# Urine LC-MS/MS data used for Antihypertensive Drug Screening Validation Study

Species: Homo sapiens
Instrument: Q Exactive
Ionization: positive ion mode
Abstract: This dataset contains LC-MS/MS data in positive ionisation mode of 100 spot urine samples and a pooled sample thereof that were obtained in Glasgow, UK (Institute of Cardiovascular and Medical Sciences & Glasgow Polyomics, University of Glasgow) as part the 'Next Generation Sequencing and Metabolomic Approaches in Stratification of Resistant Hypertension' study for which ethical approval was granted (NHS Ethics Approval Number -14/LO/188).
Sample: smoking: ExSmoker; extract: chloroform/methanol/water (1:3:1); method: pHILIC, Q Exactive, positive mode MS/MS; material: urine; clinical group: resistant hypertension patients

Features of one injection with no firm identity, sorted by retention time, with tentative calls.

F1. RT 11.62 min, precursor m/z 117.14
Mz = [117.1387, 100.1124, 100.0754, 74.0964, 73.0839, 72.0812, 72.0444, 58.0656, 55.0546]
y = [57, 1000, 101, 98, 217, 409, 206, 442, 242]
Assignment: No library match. Formula: undetermined. Low-mass fragments fit 100.1124 C6H14N+, 74.0964 C4H12N+, 72.0812 C4H10N+, 58.0656 C3H8N+.

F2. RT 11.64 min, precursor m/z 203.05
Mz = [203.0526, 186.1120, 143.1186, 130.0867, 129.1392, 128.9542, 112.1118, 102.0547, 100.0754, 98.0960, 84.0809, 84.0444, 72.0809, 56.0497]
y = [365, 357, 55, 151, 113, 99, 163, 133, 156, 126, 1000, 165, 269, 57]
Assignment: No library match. Formula: undetermined. Low-mass fragments fit 102.0547 C4H8NO2+, 100.0754 C5H10NO+, 84.0809 C5H10N+, 84.0444 C4H6NO+, 72.0809 C4H10N+, 56.0497 C3H6N+.

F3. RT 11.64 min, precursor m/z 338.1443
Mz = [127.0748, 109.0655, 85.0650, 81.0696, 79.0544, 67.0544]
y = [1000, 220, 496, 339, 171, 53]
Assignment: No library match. Formula: undetermined. Low-mass fragments fit 85.0650 C5H9O+, 81.0696 C6H9+, 79.0544 C6H7+, 67.0544 C5H7+.

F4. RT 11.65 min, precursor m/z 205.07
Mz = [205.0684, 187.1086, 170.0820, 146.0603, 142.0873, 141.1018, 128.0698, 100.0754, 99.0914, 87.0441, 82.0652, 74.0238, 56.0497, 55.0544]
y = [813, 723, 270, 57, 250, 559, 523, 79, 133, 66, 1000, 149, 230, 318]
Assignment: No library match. Formula: undetermined. Low-mass fragments fit 100.0754 C5H10NO+, 87.0441 C4H7O2+, 82.0652 C5H8N+, 74.0238 C2H4NO2+, 56.0497 C3H6N+, 55.0544 C4H7+.

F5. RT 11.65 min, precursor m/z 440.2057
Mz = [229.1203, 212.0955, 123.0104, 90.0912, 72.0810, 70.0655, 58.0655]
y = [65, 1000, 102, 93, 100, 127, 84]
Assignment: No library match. Formula: undetermined. Low-mass fragments fit 90.0912 C4H12NO+, 72.0810 C4H10N+, 70.0655 C4H8N+, 58.0655 C3H8N+.

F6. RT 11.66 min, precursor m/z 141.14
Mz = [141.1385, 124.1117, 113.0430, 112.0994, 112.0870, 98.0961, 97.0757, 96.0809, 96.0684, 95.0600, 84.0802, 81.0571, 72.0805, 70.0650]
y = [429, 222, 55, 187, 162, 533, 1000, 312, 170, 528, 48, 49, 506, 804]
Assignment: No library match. Formula: undetermined. Low-mass fragments fit 124.1117 C8H14N+, 98.0961 C6H12N+, 97.0757 C5H9N2+, 96.0809 C6H10N+, 72.0805 C4H10N+, 70.0650 C4H8N+.

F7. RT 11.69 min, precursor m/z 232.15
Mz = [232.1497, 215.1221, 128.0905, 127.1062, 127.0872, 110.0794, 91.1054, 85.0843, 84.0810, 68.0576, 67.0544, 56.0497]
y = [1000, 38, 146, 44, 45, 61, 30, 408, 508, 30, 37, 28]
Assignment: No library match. Formula: undetermined. Low-mass fragments fit 127.0872 C6H11N2O+, 84.0810 C5H10N+, 56.0497 C3H6N+.

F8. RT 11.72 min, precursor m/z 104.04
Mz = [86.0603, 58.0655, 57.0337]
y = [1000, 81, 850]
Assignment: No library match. Formula: undetermined. Low-mass fragments fit 58.0655 C3H8N+.

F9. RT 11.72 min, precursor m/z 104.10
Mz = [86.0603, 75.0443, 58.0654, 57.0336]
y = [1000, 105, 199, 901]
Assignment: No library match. Formula: undetermined.

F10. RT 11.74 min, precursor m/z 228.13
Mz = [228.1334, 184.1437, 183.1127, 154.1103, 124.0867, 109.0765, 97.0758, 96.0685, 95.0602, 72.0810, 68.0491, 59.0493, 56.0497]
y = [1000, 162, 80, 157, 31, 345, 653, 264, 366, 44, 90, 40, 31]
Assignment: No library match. Formula: undetermined. Low-mass fragments fit 109.0765 C6H9N2+.

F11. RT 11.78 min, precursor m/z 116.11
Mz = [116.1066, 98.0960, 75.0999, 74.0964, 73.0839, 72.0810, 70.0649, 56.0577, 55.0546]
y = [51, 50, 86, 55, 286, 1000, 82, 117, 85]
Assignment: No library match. Formula: undetermined.

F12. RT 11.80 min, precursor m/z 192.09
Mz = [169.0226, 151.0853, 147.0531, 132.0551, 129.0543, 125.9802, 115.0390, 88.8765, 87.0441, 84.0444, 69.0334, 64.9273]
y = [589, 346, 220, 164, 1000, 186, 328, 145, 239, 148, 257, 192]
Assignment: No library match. Formula: undetermined. Low-mass fragments fit 84.0444 C4H6NO+, 69.0334 C4H5O+.

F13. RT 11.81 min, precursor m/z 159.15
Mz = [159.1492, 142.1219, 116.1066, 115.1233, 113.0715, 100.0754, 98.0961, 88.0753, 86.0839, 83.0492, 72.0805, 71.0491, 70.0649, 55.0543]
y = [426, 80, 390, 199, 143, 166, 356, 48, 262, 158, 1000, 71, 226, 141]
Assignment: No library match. Formula: undetermined. Low-mass fragments fit 115.1233 C6H15N2+, 100.0754 C5H10NO+, 98.0961 C6H12N+, 72.0805 C4H10N+, 71.0491 C4H7O+, 70.0649 C4H8N+, 55.0543 C4H7+.

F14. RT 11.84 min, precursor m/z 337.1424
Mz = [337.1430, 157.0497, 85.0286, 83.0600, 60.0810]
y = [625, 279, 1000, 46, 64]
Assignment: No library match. Formula: undetermined. Low-mass fragments fit 157.0497 C7H9O4+, 85.0286 C4H5O2+, 60.0810 C3H10N+.

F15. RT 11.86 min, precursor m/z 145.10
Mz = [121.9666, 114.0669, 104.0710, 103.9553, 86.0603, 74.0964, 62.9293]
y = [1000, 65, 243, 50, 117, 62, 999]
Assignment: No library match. Formula: undetermined.
